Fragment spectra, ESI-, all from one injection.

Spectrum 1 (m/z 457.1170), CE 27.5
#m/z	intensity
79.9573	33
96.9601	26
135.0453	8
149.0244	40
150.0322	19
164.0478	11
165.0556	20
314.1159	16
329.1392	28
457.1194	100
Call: No confident match or formula.

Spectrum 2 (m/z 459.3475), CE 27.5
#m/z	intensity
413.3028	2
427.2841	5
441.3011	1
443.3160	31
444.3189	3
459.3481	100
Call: C29H47O4-; most likely C29H48O4 as [M-H]-. No structure assigned. Confidence 0.70.
Peak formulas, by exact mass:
- m/z 443.3160 C28H43O4- (CH4 lost)
- m/z 459.3481 C29H47O4- (precursor)

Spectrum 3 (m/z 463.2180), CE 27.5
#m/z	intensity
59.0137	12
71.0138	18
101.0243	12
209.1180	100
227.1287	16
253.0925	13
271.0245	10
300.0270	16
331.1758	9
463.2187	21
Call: C21H35O11-; most likely C21H36O11 as [M-H]-. No structure assigned. Confidence 0.83.
Peak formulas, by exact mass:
- m/z 59.0137 C2H3O2-
- m/z 71.0138 C3H3O2-
- m/z 101.0243 C4H5O3-
- m/z 209.1180 C12H17O3-
- m/z 227.1287 C12H19O4-
- m/z 253.0925 C9H17O8-
- m/z 331.1758 C16H27O7-
- m/z 463.2187 C21H35O11- (precursor)

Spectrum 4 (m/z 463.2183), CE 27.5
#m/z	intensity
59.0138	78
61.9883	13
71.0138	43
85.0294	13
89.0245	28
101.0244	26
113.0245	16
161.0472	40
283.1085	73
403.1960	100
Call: Composition C21H35O11-; not identified further.

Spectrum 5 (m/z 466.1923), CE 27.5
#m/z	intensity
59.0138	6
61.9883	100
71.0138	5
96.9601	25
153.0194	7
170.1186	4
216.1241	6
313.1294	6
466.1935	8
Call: Small ions: 59.0138 C2H3O2-. Ranked ion formulas (unconfirmed): C23H32NO7S-, score 0.17.

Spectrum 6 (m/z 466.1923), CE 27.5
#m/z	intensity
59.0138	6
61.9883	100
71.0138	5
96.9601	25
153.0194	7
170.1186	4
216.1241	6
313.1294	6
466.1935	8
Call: Small ions: 59.0138 C2H3O2-. Ranked ion formulas (unconfirmed): C23H32NO7S-, score 0.17.

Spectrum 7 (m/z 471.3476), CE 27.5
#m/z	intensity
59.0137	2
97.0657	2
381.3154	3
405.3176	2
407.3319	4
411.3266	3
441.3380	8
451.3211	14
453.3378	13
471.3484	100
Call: Composition C30H47O4-; not identified further. Likely class: Prenol lipids. Confidence 1.00.
Peak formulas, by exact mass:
- m/z 59.0137 C2H3O2-
- m/z 97.0657 C6H9O-
- m/z 405.3176 C29H41O- (CH6O3 lost)
- m/z 407.3319 C29H43O- (CH2O2 + H2O lost)
- m/z 411.3266 C28H43O2- (C2H4O2 lost)
- m/z 441.3380 C29H45O3- (CH2O lost)
- m/z 453.3378 C30H45O3- (H2O lost)
- m/z 471.3484 C30H47O4- (precursor)

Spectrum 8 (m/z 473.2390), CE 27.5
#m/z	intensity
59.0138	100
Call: Tentative composition C23H37O10-. Confidence 0.51.
Peak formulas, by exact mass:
- m/z 59.0138 C2H3O2-

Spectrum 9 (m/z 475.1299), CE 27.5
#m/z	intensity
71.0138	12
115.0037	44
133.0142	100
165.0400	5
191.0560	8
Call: Tentative composition C16H27O16-. Confidence 0.51.
Peak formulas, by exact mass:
- m/z 71.0138 C3H3O2-
- m/z 115.0037 C4H3O4-
- m/z 133.0142 C4H5O5-
- m/z 165.0400 C5H9O6-
- m/z 191.0560 C7H11O6-

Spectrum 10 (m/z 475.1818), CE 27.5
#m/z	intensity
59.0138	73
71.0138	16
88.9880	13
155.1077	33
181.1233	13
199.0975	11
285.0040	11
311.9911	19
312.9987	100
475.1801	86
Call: Small ions: 71.0138 C3H3O2-, 59.0138 C2H3O2-.

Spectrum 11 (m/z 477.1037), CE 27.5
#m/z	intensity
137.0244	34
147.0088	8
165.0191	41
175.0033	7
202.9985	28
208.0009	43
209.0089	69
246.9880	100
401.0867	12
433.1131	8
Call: C22H21O12-; most likely C22H22O12 as [M-H]-. No structure assigned. Confidence 0.80.
Peak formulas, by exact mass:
- m/z 137.0244 C7H5O3-
- m/z 165.0191 C8H5O4-
- m/z 209.0089 C9H5O6-

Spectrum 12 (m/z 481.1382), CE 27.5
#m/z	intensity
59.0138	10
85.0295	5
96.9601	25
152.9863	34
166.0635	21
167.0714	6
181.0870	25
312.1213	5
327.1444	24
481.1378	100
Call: Small ions: 85.0295 C4H5O2-, 59.0138 C2H3O2-. Ranked ion formulas (unconfirmed): C19H29O12S-, score 0.13.

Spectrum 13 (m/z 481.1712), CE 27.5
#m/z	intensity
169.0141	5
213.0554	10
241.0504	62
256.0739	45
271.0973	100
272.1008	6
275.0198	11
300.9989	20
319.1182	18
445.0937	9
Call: C23H29O11-; most likely C23H30O11 as [M-H]-. No structure assigned. Likely class: Stilbenes. Confidence 0.89.
Peak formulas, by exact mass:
- m/z 169.0141 C7H5O5-
- m/z 213.0554 C13H9O3-
- m/z 241.0504 C14H9O4-
- m/z 256.0739 C15H12O4-•
- m/z 271.0973 C16H15O4-
- m/z 275.0198 C13H7O7-
- m/z 319.1182 C17H19O6-
Chance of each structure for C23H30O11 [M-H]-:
- COc1cc(C(CO)C(O)c2ccc(OC3OC(CO)C(O)C(O)C3O)c(OC)c2)ccc1O, p=0.19
- COc1cc(C(O)C(CO)c2ccc(OC3OC(CO)C(O)C(O)C3O)c(OC)c2)ccc1O (in silico), p=0.07
- not listed, p=0.74

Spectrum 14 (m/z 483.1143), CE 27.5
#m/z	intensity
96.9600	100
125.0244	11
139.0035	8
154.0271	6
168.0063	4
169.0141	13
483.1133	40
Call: Small ions: 125.0244 C6H5O3-. Ranked ion formulas (unconfirmed): C22H27O8S2-, score 0.10.

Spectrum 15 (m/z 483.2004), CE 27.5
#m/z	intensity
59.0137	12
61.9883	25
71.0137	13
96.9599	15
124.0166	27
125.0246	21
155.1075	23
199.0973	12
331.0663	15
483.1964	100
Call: Small ions: 125.0246 C6H5O3-, 71.0137 C3H3O2-, 59.0137 C2H3O2-.

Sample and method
Organism listed for the study: Camellia sinensis
Mass spectrometer: Q Exactive
Study: Reference metabolome of Camellia sinensis, several tissues, redundant spectra removed
